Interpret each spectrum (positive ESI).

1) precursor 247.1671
[101.061,9], [107.060,10] (C6H7N2+ (C6H12N4 lost)), [112.075,6], [124.088,100] (C6H10N3+ (C6H9N3 lost)), [125.094,12], [137.123,6], [148.087,42] (C8H10N3+ (C4H9N3 lost)), [159.085,8]
[165.114,22] (C8H13N4+ (C4H6N2 lost)), [190.110,7] (C9H12N5+ (C3H7N lost))
Annotation?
Best ion formula, uncertain: C12H19N6+. Confidence 0.74. RT = 8.3 min

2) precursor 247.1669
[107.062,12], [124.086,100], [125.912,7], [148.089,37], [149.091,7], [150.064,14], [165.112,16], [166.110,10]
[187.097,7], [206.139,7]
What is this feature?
Best ion formula, uncertain: C16H23O2+. This scan alone may not settle the call. Much of the strong signal is not assigned to this ion. RT = 7.8 min

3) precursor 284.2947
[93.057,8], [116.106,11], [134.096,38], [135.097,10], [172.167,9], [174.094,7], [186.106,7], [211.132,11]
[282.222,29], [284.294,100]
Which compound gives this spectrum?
Best ion formula, uncertain: C18H38NO+. RT = 8.8 min

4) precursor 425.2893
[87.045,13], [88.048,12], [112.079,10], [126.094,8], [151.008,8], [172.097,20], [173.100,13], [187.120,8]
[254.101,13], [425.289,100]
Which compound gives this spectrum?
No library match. No formula scored well. By mass alone: 87.045 C4H7O2+. RT = 9.9 min

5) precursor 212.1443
[92.049,5] (C6H6N+ (C9H12 lost)), [93.057,11], [120.081,100] (C8H10N+ (C7H8 lost)), [121.084,9], [135.105,5], [153.069,7] (C12H9+ (C3H9N lost)), [168.081,6] (C12H10N+ (C3H8 lost)), [169.089,18]
[170.097,25] (C12H12N+ (C3H6 lost)), [212.144,49] (C15H18N+ (precursor))
What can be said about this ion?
Tentatively N-phenyl-4-propan-2-ylaniline, CC(C)c1ccc(Nc2ccccc2)cc1 (C15H17N, [M+H]+). Confidence 0.66. RT = 7.2 min.
Possible structures for C15H17N [M+H]+ (probability): N-phenyl-4-propan-2-ylaniline, CC(C)c1ccc(Nc2ccccc2)cc1: 66%; other: 34%

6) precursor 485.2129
[87.043,6] (C4H7O2+), [141.055,8] (C7H9O3+), [172.098,100], [173.101,15], [194.081,7], [254.100,58], [255.104,10], [351.870,6]
[369.727,6], [400.883,8]
What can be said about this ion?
Best ion formula, uncertain: C20H34N2NaO10+. This scan alone may not settle the call. Confidence 0.81. RT = 3.0 min

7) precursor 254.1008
[87.045,77] (C4H7O2+ (C6H10NNaO3 lost)), [88.047,13], [112.078,28], [126.091,10], [160.112,10], [170.027,12], [170.095,13], [172.097,100]
[173.098,13], [186.005,12]
Best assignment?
Best ion formula, uncertain: C10H17NNaO5+. This scan alone may not settle the call. Confidence 0.73. RT = 10.8 min.
Possible structures for C10H17NO5 [M+Na]+ (probability): 2-[acetyl(2-acetyloxyethyl)amino]ethyl acetate, CC(=O)OCCN(CCOC(C)=O)C(C)=O: 32%; other: 68%

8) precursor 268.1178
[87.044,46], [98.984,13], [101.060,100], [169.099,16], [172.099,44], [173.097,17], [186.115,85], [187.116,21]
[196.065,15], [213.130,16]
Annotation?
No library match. No formula scored well. By mass alone: 87.044 C4H7O2+. RT = 10.2 min

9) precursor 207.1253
[83.062,33] (C4H7N2+ (C6H8N2O lost)), [92.042,11], [123.083,11], [124.087,78] (C6H10N3+ (C4H5NO lost)), [125.084,22], [146.075,11], [148.088,100], [149.072,23] (C8H9N2O+ (C2H6N2 lost))
[150.067,56] (C7H8N3O+ (C3H7N lost)), [165.115,39] (C8H13N4+ (C2H2O lost))
Annotation?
Best ion formula, uncertain: C10H15N4O+. This scan alone may not settle the call. Confidence 0.69. RT = 9.9 min

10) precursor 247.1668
[83.065,7], [87.043,8], [107.061,11] (C6H7N2+ (C6H12N4 lost)), [108.070,7], [124.087,100] (C6H10N3+ (C6H9N3 lost)), [125.090,9], [130.086,12], [148.089,20] (C8H10N3+ (C4H9N3 lost))
[149.091,11], [165.112,16] (C8H13N4+ (C4H6N2 lost))
What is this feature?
Ion formula C12H19N6+; adduct and structure open. This scan alone may not settle the call. Confidence 0.90. RT = 10.5 min

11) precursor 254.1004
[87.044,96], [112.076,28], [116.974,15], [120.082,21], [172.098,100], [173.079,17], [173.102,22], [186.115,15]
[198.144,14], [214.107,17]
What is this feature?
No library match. No formula scored well. By mass alone: 87.044 C4H7O2+. RT = 9.3 min

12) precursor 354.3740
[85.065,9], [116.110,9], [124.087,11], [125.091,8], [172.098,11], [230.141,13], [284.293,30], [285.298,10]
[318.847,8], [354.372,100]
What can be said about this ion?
Best ion formula, uncertain: C23H48NO+. This scan alone may not settle the call. RT = 9.9 min

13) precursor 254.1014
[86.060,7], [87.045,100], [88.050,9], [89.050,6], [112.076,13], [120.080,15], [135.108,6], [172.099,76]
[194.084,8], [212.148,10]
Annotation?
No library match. Candidate ion formulas, none certain: C12H16NO5+ (66% of fragment height). Assuming C12H16NO5+: assigned ions: 194.084 C10H12NO3+, 120.080 C8H10N+, 112.076 C6H10NO+, 87.045 C4H7O2+, 86.060 C4H8NO+. RT = 9.8 min

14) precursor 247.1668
[82.082,3], [83.062,3], [101.059,7], [107.061,12] (C6H7N2+ (C6H12N4 lost)), [124.088,100] (C6H10N3+ (C6H9N3 lost)), [125.090,12], [148.087,33] (C8H10N3+ (C4H9N3 lost)), [149.091,3]
[165.112,9] (C8H13N4+ (C4H6N2 lost)), [190.109,3]
Best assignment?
Best ion formula, uncertain: C12H19N6+. Confidence 0.74. RT = 9.4 min

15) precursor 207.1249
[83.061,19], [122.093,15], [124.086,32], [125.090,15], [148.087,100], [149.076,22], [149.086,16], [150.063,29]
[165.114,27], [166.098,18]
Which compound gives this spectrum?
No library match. Candidate ion formulas, none certain: C10H15N4O+ (51% of fragment height). Neutral losses: C2H2O to 165.114. By mass alone: 83.061 C4H7N2+. RT = 9.4 min

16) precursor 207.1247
[83.061,26] (C4H7N2+ (C6H8N2O lost)), [124.087,65] (C6H10N3+ (C4H5NO lost)), [125.091,14], [148.087,100] (C8H10N3+ (C2H5NO lost)), [149.075,21], [149.083,13] (C7H9N4+ (C3H6O lost)), [149.090,21], [150.065,23] (C7H8N3O+ (C3H7N lost))
[165.115,37] (C8H13N4+ (C2H2O lost)), [166.094,16]
Which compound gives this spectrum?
Best ion formula, uncertain: C10H15N4O+. This ion alone may not settle the call. Confidence 0.54. RT = 10.5 min

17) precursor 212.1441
[103.053,24] (C8H7+ (C7H11N lost)), [107.064,14], [120.082,100] (C8H10N+ (C7H8 lost)), [121.084,21], [131.063,16], [135.105,14], [152.063,21], [169.087,22]
[170.098,42] (C12H12N+ (C3H6 lost)), [212.147,47]
What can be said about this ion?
Best ion formula, uncertain: C15H18N+. Confidence 0.69. RT = 9.8 min

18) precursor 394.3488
[134.098,13] (C9H12N+), [135.101,3], [136.105,1], [149.030,1], [172.098,2], [251.167,1], [322.254,6] (C23H32N+ (C5H12 lost)), [323.261,5]
[324.259,1], [394.349,100] (C28H44N+ (precursor))
Identity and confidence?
Tentatively DODPA, CC(C)(C)CC(C)(C)c1ccc(Nc2ccc(C(C)(C)CC(C)(C)C)cc2)cc1 (C28H43N, [M+H]+). Likely class: Benzene and substituted derivatives. Confidence 0.69. RT = 10.1 min.
Possible structures for C28H43N [M+H]+ (probability): DODPA, CC(C)(C)CC(C)(C)c1ccc(Nc2ccc(C(C)(C)CC(C)(C)C)cc2)cc1: 69%; CCCCCC(C)(C)c1ccc(Nc2ccc(C(C)(C)CCCCC)cc2)cc1: 12%; CCC(C)(C)C(C)(C)c1ccc(Nc2ccc(C(C)(C)C(C)(C)CC)cc2)cc1: 4%; other: 15%

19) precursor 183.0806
[77.038,12] (C6H5+ (C7H6O lost)), [78.046,10], [97.971,12], [98.977,16], [101.949,18], [105.033,100] (C7H5O+ (C6H6 lost)), [106.036,25], [125.988,13]
[140.965,10], [147.035,16]
Which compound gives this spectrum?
Tentatively Benzophenone, O=C(c1ccccc1)c1ccccc1 (C13H10O, [M+H]+). Confidence 0.57. RT = 5.7 min.
Possible structures for C13H10O [M+H]+ (probability): Benzophenone, O=C(c1ccccc1)c1ccccc1: 57%; other: 43%

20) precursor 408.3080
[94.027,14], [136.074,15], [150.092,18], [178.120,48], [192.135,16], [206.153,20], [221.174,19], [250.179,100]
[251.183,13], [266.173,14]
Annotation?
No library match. Candidate ion formulas, none certain: C24H42NO4+ (84% of fragment height). RT = 8.6 min

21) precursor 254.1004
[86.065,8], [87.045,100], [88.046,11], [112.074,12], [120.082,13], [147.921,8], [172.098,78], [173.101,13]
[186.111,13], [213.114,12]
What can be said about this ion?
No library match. Candidate ion formulas, none certain: C12H16NO5+ (47% of fragment height). By mass alone: 87.045 C4H7O2+. RT = 8.6 min

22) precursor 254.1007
[87.045,100] (C4H7O2+ (C6H10NNaO3 lost)), [88.048,11], [112.076,10] (C6H10NO+ (C4H7NaO4 lost)), [120.084,9], [148.066,6], [170.096,6], [172.098,60], [173.099,8]
[210.070,5], [213.144,8]
What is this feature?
Best ion formula, uncertain: C10H17NNaO5+. This ion alone may not settle the call. Confidence 0.63. RT = 10.3 min

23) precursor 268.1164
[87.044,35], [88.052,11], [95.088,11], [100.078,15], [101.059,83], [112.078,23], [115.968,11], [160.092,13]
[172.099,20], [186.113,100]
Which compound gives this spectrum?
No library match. Candidate ion formulas, none certain: C13H18NO5+ (55% of fragment height). Assuming C13H18NO5+: main product ions: 186.113 C9H16NO3+, 101.059 C5H9O2+, 87.044 C4H7O2+. RT = 9.6 min

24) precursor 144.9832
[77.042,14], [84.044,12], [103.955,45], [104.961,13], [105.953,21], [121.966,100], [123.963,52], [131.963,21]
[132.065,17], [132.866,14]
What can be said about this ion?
Reads as inorganic or metal-containing ion. Confidence 0.80. RT = 11.0 min

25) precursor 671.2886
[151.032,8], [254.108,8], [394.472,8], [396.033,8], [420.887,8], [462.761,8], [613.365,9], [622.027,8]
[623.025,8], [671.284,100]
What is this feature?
Ion formula C30H48NaO15+; adduct and structure open. This ion alone may not settle the call. RT = 5.5 min

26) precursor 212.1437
[93.058,21], [120.081,100] (C8H10N+ (C7H8 lost)), [135.104,17], [152.061,16], [168.085,13], [169.089,26], [170.097,44] (C12H12N+ (C3H6 lost)), [173.097,17]
[184.088,21], [212.143,57] (C15H18N+ (precursor))
What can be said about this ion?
Ion C15H18N+, likely [M+H]+ of C15H17N; structure open. Confidence 0.77. RT = 9.3 min.
Possible structures for C15H17N [M+H]+ (probability): N-phenyl-4-propan-2-ylaniline, CC(C)c1ccc(Nc2ccccc2)cc1: 15%; other: 85%

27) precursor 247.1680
[87.046,9] (C4H7O2+ (C12H16 lost)), [108.062,8], [123.083,10], [124.087,100], [125.091,10], [126.096,6], [130.090,9], [131.095,7]
[148.088,33], [165.115,8]
Identity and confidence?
Best ion formula, uncertain: C16H23O2+. Confidence 0.64. RT = 9.9 min

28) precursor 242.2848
[100.113,45] (C6H14N+ (C10H22 lost)), [101.115,7], [128.143,7] (C8H18N+ (C8H18 lost)), [130.161,10], [142.159,100] (C9H20N+ (C7H16 lost)), [143.162,17], [184.206,29] (C12H26N+ (C4H10 lost)), [186.222,36] (C12H28N+ (C4H8 lost))
[187.226,7], [242.284,77] (C16H36N+ (precursor))
Identity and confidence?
Ion formula C16H36N+; adduct and structure open. Likely class: Organonitrogen compounds. This scan alone may not settle the call. Confidence 0.97. RT = 4.8 min

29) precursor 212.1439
[91.053,12] (C7H7+ (C8H11N lost)), [92.051,10] (C6H6N+ (C9H12 lost)), [93.057,14], [120.081,100] (C8H10N+ (C7H8 lost)), [131.059,12], [152.066,11], [169.088,20], [170.095,39] (C12H12N+ (C3H6 lost))
[172.072,10], [212.142,31] (C15H18N+ (precursor))
Annotation?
Ion C15H18N+, likely [M+H]+ of C15H17N; structure open. Confidence 0.89. RT = 10.4 min.
Possible structures for C15H17N [M+H]+ (probability): N-phenyl-4-propan-2-ylaniline, CC(C)c1ccc(Nc2ccccc2)cc1: 20%; other: 80%

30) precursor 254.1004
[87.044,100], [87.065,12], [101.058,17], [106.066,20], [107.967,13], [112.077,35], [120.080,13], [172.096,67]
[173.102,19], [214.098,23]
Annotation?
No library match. Candidate ion formulas, none certain: C12H16NO5+ (55% of fragment height). By mass alone: 87.044 C4H7O2+. RT = 8.7 min

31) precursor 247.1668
[83.063,4], [91.058,5], [106.089,4], [107.061,19] (C6H7N2+ (C6H12N4 lost)), [124.087,100] (C6H10N3+ (C6H9N3 lost)), [125.090,9], [148.087,31] (C8H10N3+ (C4H9N3 lost)), [149.073,5]
[149.091,4], [165.114,15] (C8H13N4+ (C4H6N2 lost))
Identity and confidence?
Best ion formula, uncertain: C12H19N6+. Confidence 0.74. RT = 8.9 min

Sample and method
Instrument: maXis
Run type: blank
Method: C18 reversed phase, positive mode, LC-MS/MS, maXis Impact
Dataset: Swab background analysis of catchall buccal swabs
MassIVE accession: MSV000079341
